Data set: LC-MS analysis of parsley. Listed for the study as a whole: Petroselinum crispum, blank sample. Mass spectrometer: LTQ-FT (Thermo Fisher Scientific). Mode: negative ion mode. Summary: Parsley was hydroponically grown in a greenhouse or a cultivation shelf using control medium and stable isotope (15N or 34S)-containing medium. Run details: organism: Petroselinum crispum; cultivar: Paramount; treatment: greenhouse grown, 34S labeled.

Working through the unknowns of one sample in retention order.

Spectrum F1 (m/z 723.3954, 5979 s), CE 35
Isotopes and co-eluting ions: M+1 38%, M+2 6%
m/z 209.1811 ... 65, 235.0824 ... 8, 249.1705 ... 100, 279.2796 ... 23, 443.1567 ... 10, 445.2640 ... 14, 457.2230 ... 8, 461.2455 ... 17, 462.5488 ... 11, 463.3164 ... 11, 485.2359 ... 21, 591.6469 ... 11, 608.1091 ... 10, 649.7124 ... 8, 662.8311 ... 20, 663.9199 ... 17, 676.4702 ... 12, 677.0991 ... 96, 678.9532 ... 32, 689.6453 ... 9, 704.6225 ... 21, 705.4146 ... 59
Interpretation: Tentative composition C38H59O13-. Some main peaks are unassigned, so the spectrum may be mixed.

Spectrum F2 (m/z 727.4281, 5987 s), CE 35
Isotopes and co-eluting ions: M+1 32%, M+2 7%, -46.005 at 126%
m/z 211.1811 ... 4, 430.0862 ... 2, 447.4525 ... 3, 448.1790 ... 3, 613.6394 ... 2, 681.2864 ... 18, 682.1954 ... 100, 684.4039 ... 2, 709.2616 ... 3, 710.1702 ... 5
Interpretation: Tentative composition C38H63O13-. Another ion of the same compound would help confirm this. Some main peaks are unassigned, so the spectrum may be mixed.

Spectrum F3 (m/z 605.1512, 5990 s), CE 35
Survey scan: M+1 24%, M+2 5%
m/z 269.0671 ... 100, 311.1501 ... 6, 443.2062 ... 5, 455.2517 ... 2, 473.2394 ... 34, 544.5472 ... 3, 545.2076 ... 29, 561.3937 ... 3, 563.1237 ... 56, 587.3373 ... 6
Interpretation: Tentative composition C28H29O15-. Some main peaks are unassigned, so the spectrum may be mixed.
